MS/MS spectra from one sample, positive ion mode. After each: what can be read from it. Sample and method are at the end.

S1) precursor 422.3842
ABUNDANT [above 33% of base peak]	89.0598, 133.0859, 195.1227 [C8H19O5+]
LESS ABUNDANT [8-33%]	85.1013 [C6H13+], 151.0963 [C6H15O4+], 405.3575 [C23H49O5+]
LOW ABUNDANCE [below 8%]	107.0705, 177.1124
Which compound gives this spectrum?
[M+NH4]+ of C23H48O5; a weak lead is 2-[2-[2-(2-pentadecoxyethoxy)ethoxy]ethoxy]ethanol, CCCCCCCCCCCCCCCOCCOCCOCCOCCO or something close to it. Likely class: Organooxygen compounds. Estimated probability 0.52. RT = 19.2 min.
Candidates for C23H48O5 [M+NH4]+, with the chance of each: 2-[2-[2-(2-pentadecoxyethoxy)ethoxy]ethoxy]ethanol, CCCCCCCCCCCCCCCOCCOCCOCCOCCO, p=52%; something else, p=48%

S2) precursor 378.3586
ABUNDANT [above 33% of base peak]	89.0598, 151.0965 [C6H15O4+]
LESS ABUNDANT [8-33%]	85.1013 [C6H13+], 133.0860, 184.8889, 361.3308 [C21H45O4+]
LOW ABUNDANCE [below 8%]	107.0704, 242.8472, 337.1820
What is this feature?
[M+NH4]+ of C21H44O4; a weak lead is 2-[2-(2-pentadecoxyethoxy)ethoxy]ethanol, CCCCCCCCCCCCCCCOCCOCCOCCO or something close to it. Likely class: Organooxygen compounds. Estimated probability 0.66. RT = 19.2 min.
Candidates for C21H44O4 [M+NH4]+, with the chance of each: 2-[2-(2-pentadecoxyethoxy)ethoxy]ethanol, CCCCCCCCCCCCCCCOCCOCCOCCO, p=66%; something else, p=34%

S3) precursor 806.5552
ABUNDANT [above 33% of base peak]	563.5036 [C36H67O4+]
LESS ABUNDANT [8-33%]	81.0701 [C6H9+], 83.0858 [C6H11+], 86.0601 [C4H8NO+], 95.0856 [C7H11+], 109.1014 [C8H13+], 146.0814 [C6H12NO3+]
LOW ABUNDANCE [below 8%]	85.1013 [C6H13+], 97.1013 [C7H13+], 121.1011 [C9H13+]
Best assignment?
A weak lead: PS 36:1;O, C42H80NO11P, [M+H]+. Estimated probability 0.56. RT = 19.4 min

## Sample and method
Organism or sample type: Serratia plymuthica
Acquired on: Q-Exactive
Preparation in this study: Extracts from PDA agar plates; untargeted LC-MS/MS on a Q-Exactive.
Medium: PDA agar
Treatment: monoculture
Study: Fusarium - Serratia Interaction
Accession: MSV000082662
